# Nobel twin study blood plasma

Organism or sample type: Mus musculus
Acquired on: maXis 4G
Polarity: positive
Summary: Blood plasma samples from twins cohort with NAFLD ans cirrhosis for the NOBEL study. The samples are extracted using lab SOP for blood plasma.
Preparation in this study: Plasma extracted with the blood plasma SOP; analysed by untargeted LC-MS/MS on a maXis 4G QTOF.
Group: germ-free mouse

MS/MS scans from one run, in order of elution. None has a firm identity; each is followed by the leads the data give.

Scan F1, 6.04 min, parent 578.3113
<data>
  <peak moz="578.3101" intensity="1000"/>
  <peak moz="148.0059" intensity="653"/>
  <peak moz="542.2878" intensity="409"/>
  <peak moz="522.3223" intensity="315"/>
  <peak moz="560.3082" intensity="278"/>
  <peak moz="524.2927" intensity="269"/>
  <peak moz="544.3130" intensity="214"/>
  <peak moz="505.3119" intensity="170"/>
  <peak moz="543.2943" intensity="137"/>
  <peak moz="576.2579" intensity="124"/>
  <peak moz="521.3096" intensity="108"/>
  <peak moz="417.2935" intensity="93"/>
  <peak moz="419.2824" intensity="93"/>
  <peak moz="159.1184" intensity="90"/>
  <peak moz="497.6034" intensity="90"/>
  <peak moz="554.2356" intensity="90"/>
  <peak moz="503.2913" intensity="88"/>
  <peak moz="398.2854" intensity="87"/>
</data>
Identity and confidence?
Unassigned.

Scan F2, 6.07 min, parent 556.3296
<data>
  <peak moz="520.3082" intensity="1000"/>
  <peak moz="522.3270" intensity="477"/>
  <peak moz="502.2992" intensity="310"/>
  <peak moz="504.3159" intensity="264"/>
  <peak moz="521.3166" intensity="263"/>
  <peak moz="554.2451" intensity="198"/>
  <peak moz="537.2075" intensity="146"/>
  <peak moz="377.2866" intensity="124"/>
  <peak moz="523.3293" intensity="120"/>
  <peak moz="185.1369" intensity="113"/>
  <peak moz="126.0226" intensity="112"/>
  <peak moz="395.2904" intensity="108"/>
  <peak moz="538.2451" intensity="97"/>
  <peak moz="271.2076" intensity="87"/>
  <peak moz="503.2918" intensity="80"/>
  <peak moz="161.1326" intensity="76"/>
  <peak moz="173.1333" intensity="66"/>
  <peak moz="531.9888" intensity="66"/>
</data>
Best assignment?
Ion formula C29H50NO7S+; adduct and structure open.

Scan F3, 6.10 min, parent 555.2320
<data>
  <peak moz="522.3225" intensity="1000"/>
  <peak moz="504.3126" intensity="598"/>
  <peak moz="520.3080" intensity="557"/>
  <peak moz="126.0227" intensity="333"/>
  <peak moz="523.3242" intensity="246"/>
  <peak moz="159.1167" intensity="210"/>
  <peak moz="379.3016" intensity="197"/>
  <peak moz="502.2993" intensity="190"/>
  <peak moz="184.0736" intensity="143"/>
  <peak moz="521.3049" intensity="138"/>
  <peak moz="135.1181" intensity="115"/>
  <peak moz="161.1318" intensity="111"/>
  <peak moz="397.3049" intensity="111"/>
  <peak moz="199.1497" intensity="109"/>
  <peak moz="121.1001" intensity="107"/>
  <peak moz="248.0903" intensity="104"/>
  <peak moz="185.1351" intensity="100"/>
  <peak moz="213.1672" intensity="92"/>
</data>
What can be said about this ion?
Unknown.

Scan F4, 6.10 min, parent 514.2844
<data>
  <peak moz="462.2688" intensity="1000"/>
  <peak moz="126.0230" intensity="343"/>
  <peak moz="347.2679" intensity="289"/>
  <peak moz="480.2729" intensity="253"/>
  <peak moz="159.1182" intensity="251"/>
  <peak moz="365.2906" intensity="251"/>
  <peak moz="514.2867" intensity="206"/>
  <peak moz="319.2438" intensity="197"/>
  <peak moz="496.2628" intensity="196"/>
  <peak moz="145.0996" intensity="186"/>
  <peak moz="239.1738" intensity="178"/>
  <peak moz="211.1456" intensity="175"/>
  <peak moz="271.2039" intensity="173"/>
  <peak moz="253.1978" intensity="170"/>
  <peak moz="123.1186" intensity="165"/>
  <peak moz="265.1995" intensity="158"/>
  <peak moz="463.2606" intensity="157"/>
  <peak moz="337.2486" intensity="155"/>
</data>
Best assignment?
Best ion formula, uncertain: C26H44NO7S+.

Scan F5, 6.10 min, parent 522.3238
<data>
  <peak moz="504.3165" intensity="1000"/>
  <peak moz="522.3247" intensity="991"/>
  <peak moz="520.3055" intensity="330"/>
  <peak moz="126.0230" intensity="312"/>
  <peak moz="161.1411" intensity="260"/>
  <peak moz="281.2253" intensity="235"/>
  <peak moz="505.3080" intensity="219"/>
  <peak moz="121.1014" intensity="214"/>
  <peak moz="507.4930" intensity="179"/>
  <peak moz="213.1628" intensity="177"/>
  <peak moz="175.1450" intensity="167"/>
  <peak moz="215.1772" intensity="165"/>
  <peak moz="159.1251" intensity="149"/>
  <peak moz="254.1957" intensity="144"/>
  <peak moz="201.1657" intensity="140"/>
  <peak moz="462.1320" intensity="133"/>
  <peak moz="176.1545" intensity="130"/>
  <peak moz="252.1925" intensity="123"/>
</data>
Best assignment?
Best ion formula, uncertain: C29H48NO5S+. This scan alone may not settle the call.

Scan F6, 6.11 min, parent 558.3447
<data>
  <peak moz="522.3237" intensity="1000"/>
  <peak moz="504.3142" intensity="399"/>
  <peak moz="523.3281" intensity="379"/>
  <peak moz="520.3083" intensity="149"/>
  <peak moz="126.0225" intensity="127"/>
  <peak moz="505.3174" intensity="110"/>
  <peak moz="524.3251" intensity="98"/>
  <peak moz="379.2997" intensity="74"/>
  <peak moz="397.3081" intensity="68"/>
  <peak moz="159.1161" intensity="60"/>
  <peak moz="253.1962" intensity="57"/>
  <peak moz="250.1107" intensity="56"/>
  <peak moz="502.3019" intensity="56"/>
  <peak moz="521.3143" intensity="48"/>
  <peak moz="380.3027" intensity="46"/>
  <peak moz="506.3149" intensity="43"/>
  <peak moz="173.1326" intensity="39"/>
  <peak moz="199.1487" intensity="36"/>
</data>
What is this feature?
Best ion formula, uncertain: C29H52NO7S+. This scan alone may not settle the call.

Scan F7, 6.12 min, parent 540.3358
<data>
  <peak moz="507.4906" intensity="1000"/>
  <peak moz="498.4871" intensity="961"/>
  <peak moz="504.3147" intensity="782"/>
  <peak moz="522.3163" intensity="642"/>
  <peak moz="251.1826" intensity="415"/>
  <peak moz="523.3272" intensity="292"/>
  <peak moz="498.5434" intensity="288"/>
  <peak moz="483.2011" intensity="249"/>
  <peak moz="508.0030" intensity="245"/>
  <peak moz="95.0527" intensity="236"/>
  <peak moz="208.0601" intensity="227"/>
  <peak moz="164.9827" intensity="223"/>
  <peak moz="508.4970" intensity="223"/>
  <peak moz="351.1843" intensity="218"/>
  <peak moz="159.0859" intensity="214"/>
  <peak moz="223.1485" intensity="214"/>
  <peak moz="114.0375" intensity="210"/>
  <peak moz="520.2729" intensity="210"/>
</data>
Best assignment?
Best ion formula, uncertain: C29H50NO6S+. This scan alone may not settle the call. Some main peaks are unassigned, so the spectrum may be mixed.

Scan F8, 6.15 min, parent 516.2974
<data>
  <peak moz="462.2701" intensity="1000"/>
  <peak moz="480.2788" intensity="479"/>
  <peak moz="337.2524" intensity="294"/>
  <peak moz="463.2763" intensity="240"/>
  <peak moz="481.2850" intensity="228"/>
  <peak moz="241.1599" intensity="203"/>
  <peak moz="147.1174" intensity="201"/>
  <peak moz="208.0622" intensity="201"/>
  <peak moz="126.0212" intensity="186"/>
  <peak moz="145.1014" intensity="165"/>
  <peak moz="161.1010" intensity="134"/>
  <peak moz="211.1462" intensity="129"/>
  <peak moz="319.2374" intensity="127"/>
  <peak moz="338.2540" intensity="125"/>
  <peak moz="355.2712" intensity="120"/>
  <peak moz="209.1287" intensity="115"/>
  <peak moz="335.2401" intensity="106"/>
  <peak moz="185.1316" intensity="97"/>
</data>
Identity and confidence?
C26H46NO7S+; most likely C26H45NO7S as [M+H]+. No structure assigned. Class: Steroids and steroid derivatives.
Candidates for C26H45NO7S [M+H]+, with the chance of each: taurohyocholic acid, CC(CCC(=O)NCCS(=O)(=O)O)C1CCC2C3C(O)C(O)C4CC(O)CCC4(C)C3CCC12C: 18% | CC(CCC(=O)NCCS(=O)(=O)O)C1CCC2C3(O)CCC4CC(O)CCC4(C)C3CC(O)C12C: 5% | other: 77%
Assigned peaks: 145.1014 C11H13+ | 147.1174 C11H15+ | 161.1010 C8H17OS+ | 208.0622 C10H10NO4+ | 241.1599 C17H21O+ | 335.2401 C24H31O+ | 462.2701 C26H40NO4S+ (loss of 3 H2O) | 480.2788 C26H42NO5S+ (loss of 2 H2O)

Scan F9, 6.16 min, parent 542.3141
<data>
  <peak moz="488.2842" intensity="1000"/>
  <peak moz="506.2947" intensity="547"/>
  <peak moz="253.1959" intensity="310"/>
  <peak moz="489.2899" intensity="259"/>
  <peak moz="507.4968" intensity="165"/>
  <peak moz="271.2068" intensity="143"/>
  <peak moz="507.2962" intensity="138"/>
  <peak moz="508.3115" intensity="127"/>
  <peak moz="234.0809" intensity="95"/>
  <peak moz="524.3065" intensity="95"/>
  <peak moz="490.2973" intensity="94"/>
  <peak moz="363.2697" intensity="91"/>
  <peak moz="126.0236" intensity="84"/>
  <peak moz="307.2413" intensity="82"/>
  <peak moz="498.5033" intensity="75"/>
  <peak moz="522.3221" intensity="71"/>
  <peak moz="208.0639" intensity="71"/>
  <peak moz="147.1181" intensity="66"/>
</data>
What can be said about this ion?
C28H48NO7S+; most likely C28H47NO7S as [M+H]+. No structure assigned. Class: Steroids and steroid derivatives.
Candidates for C28H47NO7S [M+H]+, with the chance of each: CC(C=CC(C)C1CCC2C3C(O)CC4CC(O)CCC4(C)C3CC(O)C12C)C(=O)NCCS(=O)(=O)O (in silico): 15% | other: 85%
Assigned peaks: 126.0236 C2H8NO3S+ | 147.1181 C11H15+ | 208.0639 C7H14NO4S+ | 234.0809 C9H16NO4S+ | 253.1959 C19H25+ | 271.2068 C19H27O+ | 363.2697 C26H35O+ | 488.2842 C28H42NO4S+ (loss of 3 H2O) | 506.2947 C28H44NO5S+ (loss of 2 H2O) | 524.3065 C28H46NO6S+ (loss of H2O)

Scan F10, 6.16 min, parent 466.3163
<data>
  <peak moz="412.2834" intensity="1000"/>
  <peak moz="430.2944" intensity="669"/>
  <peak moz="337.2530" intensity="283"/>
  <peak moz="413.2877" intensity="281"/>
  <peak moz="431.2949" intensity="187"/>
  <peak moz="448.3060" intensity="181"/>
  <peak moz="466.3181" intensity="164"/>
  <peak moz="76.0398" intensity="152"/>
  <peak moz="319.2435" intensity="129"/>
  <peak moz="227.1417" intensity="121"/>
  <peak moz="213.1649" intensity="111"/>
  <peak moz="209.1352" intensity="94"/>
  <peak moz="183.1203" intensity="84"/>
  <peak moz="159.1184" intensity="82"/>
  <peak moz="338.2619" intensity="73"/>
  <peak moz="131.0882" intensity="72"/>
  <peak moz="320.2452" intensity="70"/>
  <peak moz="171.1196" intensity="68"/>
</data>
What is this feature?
Best ion formula, uncertain: C26H44NO6+. Another ion of the same compound would help confirm this.
Assigned peaks: 76.0398 C2H6NO2+ | 159.1184 C12H15+ | 213.1649 C16H21+ | 319.2435 C24H31+ | 320.2452 C16H34NO5+ | 337.2530 C24H33O+ | 412.2834 C23H40O6+• | 448.3060 C26H42NO5+ (loss of H2O) | 466.3181 precursor

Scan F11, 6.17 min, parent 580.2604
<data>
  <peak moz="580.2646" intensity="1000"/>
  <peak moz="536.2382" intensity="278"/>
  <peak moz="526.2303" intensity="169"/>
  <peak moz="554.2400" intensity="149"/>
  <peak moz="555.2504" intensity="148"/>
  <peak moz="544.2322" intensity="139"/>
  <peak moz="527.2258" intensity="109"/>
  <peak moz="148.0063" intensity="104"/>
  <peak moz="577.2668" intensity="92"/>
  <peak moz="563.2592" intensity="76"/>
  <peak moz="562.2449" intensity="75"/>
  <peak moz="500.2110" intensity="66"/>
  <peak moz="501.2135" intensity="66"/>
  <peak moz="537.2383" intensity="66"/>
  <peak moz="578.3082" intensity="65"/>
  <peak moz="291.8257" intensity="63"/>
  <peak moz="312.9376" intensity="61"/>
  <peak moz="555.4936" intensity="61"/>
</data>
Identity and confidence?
Precursor loses 3 H2O to 526.2303.

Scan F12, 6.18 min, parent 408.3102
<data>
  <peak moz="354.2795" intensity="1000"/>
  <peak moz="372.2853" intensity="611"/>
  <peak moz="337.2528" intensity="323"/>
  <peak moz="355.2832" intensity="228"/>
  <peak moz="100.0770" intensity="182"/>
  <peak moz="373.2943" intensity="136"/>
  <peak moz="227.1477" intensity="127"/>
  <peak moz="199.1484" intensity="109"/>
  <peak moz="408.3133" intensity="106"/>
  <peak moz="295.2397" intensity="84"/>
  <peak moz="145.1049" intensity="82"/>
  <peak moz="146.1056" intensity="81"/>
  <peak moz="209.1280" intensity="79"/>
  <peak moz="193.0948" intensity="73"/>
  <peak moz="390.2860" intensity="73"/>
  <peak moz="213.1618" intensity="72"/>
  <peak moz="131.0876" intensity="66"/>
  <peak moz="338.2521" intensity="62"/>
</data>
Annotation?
C24H42NO4+; most likely C24H41NO4 as [M+H]+. No structure assigned. This scan alone may not settle the call.
Candidates for C24H41NO4 [M+H]+, with the chance of each: CC(CCC(N)=O)C1CCC2C3C(O)CC4CC(O)CCC4(C)C3CC(O)C12C: 32% | CC(CCC(=O)O)C1CCC2C3C(O)CC4CC(N)CCC4(C)C3CC(O)C12C: 4% | other: 64%
Assigned peaks: 100.0770 C5H10NO+ | 199.1484 C15H19+ | 337.2528 C24H33O+ (loss of H9NO3) | 354.2795 C24H36NO+ (loss of 3 H2O) | 408.3133 precursor

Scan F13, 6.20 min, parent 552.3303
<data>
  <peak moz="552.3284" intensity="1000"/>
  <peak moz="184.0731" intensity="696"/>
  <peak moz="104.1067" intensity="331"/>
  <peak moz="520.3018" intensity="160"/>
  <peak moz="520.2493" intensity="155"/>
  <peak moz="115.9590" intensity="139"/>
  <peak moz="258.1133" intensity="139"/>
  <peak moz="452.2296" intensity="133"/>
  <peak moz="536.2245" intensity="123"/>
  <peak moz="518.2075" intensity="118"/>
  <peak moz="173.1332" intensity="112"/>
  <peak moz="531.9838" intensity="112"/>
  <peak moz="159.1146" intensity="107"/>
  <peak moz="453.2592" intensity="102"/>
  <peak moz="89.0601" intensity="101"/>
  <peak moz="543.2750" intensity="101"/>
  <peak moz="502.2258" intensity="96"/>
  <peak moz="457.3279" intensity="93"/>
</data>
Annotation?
No annotation.

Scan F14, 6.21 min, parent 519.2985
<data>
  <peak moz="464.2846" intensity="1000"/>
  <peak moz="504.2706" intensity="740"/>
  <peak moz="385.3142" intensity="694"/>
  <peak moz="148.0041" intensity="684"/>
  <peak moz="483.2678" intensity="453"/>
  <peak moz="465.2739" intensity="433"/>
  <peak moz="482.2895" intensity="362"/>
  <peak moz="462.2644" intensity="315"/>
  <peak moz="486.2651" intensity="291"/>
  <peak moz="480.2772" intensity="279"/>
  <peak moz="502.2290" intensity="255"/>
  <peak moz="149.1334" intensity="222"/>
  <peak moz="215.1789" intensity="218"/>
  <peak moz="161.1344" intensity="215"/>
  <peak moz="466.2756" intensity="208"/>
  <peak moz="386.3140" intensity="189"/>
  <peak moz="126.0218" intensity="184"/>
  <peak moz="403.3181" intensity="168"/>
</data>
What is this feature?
No annotation.

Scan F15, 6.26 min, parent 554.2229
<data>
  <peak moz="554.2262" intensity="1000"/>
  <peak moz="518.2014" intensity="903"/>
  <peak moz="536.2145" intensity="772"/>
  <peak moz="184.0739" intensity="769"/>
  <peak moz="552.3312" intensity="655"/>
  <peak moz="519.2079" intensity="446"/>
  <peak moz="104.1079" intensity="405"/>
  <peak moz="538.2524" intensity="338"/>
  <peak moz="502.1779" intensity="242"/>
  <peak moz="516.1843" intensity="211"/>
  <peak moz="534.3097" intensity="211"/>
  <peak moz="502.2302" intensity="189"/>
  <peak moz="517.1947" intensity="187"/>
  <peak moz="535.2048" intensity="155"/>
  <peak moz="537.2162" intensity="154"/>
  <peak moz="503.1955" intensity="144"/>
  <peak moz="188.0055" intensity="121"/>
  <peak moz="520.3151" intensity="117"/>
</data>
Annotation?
Precursor loses H2O to 536.2145.

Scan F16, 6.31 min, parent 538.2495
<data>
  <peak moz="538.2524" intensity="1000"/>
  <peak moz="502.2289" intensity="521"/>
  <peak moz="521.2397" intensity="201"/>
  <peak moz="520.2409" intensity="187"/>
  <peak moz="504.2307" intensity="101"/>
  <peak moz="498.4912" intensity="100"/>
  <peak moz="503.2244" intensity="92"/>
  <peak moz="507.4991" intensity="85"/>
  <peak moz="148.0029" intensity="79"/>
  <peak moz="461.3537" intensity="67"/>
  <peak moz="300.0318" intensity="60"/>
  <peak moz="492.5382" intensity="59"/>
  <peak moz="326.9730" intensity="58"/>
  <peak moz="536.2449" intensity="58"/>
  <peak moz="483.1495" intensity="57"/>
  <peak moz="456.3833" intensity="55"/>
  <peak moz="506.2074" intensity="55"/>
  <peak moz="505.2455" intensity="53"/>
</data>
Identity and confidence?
Precursor loses H2O to 520.2409.

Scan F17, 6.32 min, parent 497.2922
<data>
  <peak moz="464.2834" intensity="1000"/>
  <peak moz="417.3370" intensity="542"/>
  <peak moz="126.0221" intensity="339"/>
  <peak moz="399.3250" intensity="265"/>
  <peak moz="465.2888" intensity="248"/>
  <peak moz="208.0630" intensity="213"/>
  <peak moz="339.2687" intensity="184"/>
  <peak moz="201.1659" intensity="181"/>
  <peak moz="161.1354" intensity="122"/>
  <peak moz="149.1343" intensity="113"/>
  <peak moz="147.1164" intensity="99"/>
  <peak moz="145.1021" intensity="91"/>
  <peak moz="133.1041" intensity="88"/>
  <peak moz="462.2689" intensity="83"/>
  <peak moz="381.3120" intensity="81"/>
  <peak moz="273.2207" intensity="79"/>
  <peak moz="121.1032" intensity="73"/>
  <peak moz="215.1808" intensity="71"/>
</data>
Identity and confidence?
Best ion formula, uncertain: C27H45O6S+. This scan alone may not settle the call. Some main peaks are unassigned, so the spectrum may be mixed.

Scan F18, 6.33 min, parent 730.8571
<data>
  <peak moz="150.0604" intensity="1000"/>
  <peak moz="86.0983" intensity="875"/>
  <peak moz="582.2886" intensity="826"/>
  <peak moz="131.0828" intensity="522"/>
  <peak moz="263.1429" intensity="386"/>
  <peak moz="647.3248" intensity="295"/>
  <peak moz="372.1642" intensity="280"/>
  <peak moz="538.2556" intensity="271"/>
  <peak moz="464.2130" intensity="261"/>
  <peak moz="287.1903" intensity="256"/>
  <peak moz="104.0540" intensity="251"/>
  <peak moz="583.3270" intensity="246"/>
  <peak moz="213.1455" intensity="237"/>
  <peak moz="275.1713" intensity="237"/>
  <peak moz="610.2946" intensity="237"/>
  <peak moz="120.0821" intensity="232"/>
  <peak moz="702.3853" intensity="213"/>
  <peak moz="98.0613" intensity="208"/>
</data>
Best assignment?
Unknown.

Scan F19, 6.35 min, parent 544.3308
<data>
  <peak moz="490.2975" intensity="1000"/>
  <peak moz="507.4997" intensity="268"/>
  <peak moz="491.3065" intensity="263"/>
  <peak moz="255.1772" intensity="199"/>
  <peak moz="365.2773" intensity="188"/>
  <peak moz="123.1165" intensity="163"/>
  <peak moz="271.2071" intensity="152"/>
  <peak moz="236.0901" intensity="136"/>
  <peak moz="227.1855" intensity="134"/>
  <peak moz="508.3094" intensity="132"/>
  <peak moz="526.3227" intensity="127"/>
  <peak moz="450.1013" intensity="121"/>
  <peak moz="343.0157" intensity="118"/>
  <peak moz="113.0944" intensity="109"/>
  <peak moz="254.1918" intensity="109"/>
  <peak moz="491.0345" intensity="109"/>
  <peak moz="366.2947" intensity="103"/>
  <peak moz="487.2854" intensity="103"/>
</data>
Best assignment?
C28H50NO7S+; most likely C28H49NO7S as [M+H]+. No structure assigned. Class: Steroids and steroid derivatives.
Candidates for C28H49NO7S [M+H]+, with the chance of each: CCC1C(O)C2C3CCC(C(C)CCC(=O)NCCS(=O)(=O)O)C3(C)CC(O)C2C2(C)CCC(O)CC12: 30% | CC(CC(C)C1CCC2C3C(O)C(C)C4CC(O)CCC4(C)C3CC(O)C12C)C(=O)NCCS(=O)(=O)O: 4% | CC(CCC(=O)NCCCS(=O)(=O)O)C1CCCC2C3C(O)CC4CC(O)CCC4(C)C3CC(O)C12C: 4% | CC(CCC(=O)NC(C)(C)CS(=O)(=O)O)C1CCC2C3C(O)CC4CC(O)CCC4(C)C3CC(O)C12C: 3% | other: 59%
Assigned peaks: 254.1918 C18H24N+ | 255.1772 C18H23O+ | 271.2071 C19H27O+ | 366.2947 C26H38O+• | 491.3065 C25H47O7S+ (loss of C3H3N) | 508.3094 C28H46NO5S+ (loss of 2 H2O) | 526.3227 C28H48NO6S+ (loss of H2O)

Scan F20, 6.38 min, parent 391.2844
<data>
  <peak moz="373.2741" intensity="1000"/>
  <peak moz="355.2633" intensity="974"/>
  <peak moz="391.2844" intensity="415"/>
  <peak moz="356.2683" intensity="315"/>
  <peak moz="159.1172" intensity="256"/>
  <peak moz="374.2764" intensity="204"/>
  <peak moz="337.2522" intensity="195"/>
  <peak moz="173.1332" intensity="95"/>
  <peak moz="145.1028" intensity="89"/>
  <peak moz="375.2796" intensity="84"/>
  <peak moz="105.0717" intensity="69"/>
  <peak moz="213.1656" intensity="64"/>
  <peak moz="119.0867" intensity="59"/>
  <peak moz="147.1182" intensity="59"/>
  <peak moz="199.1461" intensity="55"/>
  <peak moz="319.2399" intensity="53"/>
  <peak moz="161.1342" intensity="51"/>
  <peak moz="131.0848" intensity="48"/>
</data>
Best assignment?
[M+H-H2O]+ of C24H40O5; a weak lead is cholic acid, CC(CCC(=O)O)C1CCC2C3C(O)CC4CC(O)CCC4(C)C3CC(O)C12C or something close to it. Class: Steroids and steroid derivatives.
Candidates, with the chance of each: 3beta-Hydroxy-11-oxo-5beta-cholan-24-oic Acid, CC(CCC(=O)O)C1CCC2C3CCC4CC(O)CCC4(C)C3C(=O)CC12C as [M+H]+: 6% | cholic acid, CC(CCC(=O)O)C1CCC2C3C(O)CC4CC(O)CCC4(C)C3CC(O)C12C as [M+H-H2O]+: 4% | 3a,7k-chenodeoxy-cholic-acid, CC(CCC(=O)O)C1CCC2C3C(=O)CC4CC(O)CCC4(C)C3CCC12C as [M+H]+: 4% | other: 86%
Assigned peaks: 119.0867 C9H11+ | 145.1028 C11H13+ | 147.1182 C11H15+ | 159.1172 C12H15+ | 161.1342 C12H17+ | 173.1332 C13H17+ | 213.1656 C16H21+ | 355.2633 C24H35O2+ (loss of 2 H2O) | 373.2741 C24H37O3+ (loss of H2O) | 391.2844 precursor

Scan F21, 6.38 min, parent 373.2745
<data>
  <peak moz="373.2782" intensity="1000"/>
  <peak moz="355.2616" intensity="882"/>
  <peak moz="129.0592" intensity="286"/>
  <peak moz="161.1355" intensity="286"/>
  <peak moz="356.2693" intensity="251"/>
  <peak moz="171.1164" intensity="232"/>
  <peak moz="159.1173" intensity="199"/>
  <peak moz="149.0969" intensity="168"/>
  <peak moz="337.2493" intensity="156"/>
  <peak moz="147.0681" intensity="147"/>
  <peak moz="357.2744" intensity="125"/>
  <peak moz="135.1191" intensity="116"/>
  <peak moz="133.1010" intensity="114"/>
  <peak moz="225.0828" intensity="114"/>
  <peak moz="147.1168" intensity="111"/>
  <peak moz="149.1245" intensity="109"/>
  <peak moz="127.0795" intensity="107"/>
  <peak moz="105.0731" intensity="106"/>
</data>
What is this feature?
Ion formula C24H37O3+; adduct and structure open.

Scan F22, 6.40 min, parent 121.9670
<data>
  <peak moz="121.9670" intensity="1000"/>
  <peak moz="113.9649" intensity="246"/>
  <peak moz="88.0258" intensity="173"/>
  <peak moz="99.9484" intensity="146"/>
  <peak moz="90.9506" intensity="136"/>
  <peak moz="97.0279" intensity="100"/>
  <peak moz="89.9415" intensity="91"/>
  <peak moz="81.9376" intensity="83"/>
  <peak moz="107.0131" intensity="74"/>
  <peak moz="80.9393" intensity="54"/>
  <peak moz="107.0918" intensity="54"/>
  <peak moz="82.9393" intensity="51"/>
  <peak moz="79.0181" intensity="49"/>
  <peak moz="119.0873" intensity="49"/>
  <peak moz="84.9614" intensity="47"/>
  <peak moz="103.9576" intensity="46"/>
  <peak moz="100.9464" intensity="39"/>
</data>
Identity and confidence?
Reads as inorganic or metal-containing ion.

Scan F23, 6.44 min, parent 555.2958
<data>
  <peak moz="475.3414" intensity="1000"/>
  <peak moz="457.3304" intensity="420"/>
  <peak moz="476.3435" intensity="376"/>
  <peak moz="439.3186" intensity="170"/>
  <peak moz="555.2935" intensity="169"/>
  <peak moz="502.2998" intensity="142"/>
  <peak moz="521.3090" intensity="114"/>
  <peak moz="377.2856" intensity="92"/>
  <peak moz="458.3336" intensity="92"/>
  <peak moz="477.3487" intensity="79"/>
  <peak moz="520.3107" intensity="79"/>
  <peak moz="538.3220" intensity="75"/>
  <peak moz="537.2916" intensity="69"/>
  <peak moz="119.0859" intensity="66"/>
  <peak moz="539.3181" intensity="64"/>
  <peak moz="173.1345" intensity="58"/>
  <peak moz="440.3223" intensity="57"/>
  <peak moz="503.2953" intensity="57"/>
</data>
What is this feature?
C27H48NaO8S+; most likely C27H48O8S as [M+Na]+. No structure assigned. Class: Steroids and steroid derivatives.
Assigned peaks: 119.0859 C9H11+ | 173.1345 C13H17+ | 457.3304 C27H46NaO4+ (loss of H2O4S) | 475.3414 C27H48NaO5+ (loss of SO3) | 502.2998 C26H46O7S+• | 521.3090 C27H46NaO8+ (loss of H2S) | 537.2916 C27H46NaO7S+ (loss of H2O) | 555.2935 precursor

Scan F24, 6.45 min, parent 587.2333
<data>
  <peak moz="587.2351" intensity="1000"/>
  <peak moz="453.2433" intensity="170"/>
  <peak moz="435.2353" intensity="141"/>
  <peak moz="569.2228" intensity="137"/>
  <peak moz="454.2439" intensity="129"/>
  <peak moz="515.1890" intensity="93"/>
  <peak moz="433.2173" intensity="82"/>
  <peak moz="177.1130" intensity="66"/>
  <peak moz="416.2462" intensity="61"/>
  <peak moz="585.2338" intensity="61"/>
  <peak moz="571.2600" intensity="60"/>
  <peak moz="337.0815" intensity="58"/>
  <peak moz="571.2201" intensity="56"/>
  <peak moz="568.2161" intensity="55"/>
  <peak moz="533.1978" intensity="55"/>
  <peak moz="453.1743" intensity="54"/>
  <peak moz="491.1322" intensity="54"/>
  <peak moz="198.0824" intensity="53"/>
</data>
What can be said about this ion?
Formula candidates: C29H33F2N4O7+ (score 0.12, explains 87%).

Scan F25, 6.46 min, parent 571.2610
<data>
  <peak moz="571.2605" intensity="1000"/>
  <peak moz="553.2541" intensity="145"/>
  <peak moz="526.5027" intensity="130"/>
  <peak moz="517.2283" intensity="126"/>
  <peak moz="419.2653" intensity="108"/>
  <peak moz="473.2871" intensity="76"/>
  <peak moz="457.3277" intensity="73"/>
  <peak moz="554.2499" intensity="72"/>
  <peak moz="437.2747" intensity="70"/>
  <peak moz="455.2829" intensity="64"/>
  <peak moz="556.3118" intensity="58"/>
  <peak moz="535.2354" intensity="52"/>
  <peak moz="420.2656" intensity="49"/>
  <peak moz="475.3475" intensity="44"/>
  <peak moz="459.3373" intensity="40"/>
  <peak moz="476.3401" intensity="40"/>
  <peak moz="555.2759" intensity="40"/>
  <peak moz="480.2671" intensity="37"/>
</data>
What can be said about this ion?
Precursor loses H2O to 553.2541, H3PO4 to 473.2871.
